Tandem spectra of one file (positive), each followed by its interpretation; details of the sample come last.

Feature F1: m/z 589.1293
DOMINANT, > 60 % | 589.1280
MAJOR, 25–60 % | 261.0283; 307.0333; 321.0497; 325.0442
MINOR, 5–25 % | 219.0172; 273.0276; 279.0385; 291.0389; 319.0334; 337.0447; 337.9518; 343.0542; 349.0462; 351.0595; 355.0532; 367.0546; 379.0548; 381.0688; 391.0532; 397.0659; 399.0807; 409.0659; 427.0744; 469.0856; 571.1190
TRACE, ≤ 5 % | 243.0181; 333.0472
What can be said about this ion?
Losses from the precursor: H2O to 571.1190, C6H12O6 to 409.0659. RT 111 s.

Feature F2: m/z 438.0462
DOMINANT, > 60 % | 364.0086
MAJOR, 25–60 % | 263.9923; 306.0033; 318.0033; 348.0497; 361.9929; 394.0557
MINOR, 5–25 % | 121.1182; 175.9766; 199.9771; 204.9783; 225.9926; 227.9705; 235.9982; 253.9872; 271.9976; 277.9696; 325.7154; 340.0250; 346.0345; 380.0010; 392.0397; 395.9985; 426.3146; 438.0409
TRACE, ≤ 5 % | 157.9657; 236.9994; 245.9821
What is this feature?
Losses from the precursor: C3H6 to 395.9985, CO2 to 394.0557, C5H8O4 to 306.0033. RT 113 s.

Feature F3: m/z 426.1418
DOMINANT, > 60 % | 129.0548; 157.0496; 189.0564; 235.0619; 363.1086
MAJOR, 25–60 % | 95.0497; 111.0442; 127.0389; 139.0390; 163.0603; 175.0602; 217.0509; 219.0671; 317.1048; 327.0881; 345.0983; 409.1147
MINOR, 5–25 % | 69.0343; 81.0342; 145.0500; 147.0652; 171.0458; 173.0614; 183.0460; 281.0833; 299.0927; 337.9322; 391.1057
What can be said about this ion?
Losses from the precursor: NH3 to 409.1147, H2O + NH3 to 391.1057. Fragments with one fitting formula: 163.0603 C6H11O5+, 157.0496 C7H9O4+, 147.0652 C6H11O4+, 145.0500 C6H9O4+, 139.0390 C7H7O3+, 129.0548 C6H9O3+, 127.0389 C6H7O3+, 111.0442 C6H7O2+, 95.0497 C6H7O+. Commonly read as 163.0603 (hexose oxonium), though other structures fit. RT 115 s.

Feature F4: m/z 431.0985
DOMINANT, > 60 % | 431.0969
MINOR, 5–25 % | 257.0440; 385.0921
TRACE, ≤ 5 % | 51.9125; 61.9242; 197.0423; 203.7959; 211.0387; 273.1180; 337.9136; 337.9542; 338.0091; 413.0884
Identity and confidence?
Losses from the precursor: H2O to 413.0884. RT 116 s.

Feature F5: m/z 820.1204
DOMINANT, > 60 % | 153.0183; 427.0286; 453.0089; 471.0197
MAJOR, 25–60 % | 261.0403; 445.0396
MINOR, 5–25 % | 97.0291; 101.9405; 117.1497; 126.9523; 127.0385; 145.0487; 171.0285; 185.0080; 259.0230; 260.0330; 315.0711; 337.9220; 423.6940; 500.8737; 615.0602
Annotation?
The ion is C34H30NO23+. Estimated probability 0.98. RT 118 s.
Peaks: 471.0197 = C21H11O13+; 445.0396 = C20H13O12+; 315.0711 = C13H15O9+; 261.0403 = C13H9O6+; 185.0080 = C7H5O6+; 171.0285 = C7H7O5+; 153.0183 = C7H5O4+; 127.0385 = C6H7O3+; 97.0291 = C5H5O2+

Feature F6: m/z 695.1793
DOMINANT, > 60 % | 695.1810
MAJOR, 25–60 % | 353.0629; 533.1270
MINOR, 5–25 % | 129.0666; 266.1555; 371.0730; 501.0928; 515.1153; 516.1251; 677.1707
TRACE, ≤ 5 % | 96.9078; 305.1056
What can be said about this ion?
Tentative composition C29H36NaO18+. Estimated probability 0.60. RT 119 s.
Peaks: 695.1810 = C29H36NaO18+ (precursor); 677.1707 = C29H34NaO17+; 533.1270 = C23H26NaO13+; 516.1251 = C23H25NaO12+•; 515.1153 = C23H24NaO12+; 353.0629 = C17H14NaO7+

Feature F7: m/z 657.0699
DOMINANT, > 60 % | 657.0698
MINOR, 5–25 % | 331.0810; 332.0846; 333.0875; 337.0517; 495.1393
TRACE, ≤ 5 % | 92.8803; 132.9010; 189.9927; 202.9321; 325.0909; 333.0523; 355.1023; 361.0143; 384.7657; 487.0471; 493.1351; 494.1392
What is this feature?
The ion is C27H22NaO18+. This scan alone may not settle the call. RT 119 s.

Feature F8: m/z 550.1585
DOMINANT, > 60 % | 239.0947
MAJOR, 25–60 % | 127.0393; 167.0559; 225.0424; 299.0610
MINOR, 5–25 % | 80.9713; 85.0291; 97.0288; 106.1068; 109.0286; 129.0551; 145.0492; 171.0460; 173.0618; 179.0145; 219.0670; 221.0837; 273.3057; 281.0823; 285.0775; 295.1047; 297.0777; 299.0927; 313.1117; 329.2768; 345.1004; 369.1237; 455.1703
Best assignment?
Fragments with one fitting formula: 129.0551 C6H9O3+, 127.0393 C6H7O3+, 109.0286 C6H5O2+, 97.0288 C5H5O2+. RT 134 s.

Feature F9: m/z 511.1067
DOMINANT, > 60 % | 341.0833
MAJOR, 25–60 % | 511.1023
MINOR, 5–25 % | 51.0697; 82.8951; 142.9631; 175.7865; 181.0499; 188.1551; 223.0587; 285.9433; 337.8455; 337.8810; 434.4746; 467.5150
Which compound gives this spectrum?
The ion is C20H24NaO14+. Another ion of the same compound would help confirm this. RT 144 s.

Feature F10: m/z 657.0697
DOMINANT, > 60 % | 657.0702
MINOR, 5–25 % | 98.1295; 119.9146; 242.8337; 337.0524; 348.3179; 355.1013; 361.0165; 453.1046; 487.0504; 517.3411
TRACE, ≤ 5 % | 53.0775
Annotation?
Ion C27H22NaO18+, likely [M+Na]+ of C27H22O18; structure open. RT 161 s.

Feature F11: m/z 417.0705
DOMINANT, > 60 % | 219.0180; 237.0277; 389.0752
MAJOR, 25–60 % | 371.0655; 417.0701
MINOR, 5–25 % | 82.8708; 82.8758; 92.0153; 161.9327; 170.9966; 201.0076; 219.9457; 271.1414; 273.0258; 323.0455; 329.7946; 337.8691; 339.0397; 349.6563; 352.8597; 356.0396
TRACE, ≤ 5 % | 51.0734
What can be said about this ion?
Reads as metal adduct ion. Estimated probability 0.74. RT 162 s.

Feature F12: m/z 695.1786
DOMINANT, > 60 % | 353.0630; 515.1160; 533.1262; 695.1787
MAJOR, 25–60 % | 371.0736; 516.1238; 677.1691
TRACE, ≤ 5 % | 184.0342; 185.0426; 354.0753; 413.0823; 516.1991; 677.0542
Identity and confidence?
Tentative composition C29H36NaO18+. Estimated probability 0.60. RT 200 s.
Peaks: 695.1787 = C29H36NaO18+ (precursor); 677.1691 = C29H34NaO17+; 533.1262 = C23H26NaO13+; 516.1238 = C23H25NaO12+•; 515.1160 = C23H24NaO12+; 371.0736 = C17H16NaO8+; 353.0630 = C17H14NaO7+

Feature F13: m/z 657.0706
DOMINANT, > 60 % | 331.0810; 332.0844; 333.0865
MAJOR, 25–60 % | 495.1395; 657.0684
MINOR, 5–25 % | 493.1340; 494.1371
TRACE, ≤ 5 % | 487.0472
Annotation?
The ion is C27H22NaO18+. Likely class: Tannins. This scan alone may not settle the call. Estimated probability 0.94. RT 202 s.
Peaks: 657.0684 = C27H22NaO18+ (precursor); 331.0810 = C17H15O7+

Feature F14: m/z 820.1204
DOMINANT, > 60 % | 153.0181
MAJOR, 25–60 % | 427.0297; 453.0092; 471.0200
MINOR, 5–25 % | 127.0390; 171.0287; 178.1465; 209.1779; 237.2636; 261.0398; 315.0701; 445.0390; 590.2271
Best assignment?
[M+NH4]+ of C34H26O23; a weak lead is O=C(OC1OC2COC(=O)c3cc(Oc4c(C(=O)O)cc(O)c(O)c4O)c(O)c(O)c3-c3c(cc(O)c(O)c3O)C(=O)OC(C2O)C1O)c1cc(O)c(O)c(O)c1 or something close to it. Likely class: Tannins. Estimated probability 0.53. RT 210 s.
Peaks: 471.0200 = C21H11O13+; 427.0297 = C20H11O11+; 261.0398 = C13H9O6+; 171.0287 = C7H7O5+; 153.0181 = C7H5O4+; 127.0390 = C6H7O3+

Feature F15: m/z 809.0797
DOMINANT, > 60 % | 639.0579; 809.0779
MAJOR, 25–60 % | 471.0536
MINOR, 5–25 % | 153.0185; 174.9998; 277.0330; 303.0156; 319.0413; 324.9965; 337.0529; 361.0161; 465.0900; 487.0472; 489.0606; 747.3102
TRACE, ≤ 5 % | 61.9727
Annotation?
The ion is C34H26NaO22+. Another ion of the same compound would help confirm this. RT 216 s.

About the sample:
Organism or sample type: Loropetalum chinense
Mass spectrometer: Orbitrap Fusion
Study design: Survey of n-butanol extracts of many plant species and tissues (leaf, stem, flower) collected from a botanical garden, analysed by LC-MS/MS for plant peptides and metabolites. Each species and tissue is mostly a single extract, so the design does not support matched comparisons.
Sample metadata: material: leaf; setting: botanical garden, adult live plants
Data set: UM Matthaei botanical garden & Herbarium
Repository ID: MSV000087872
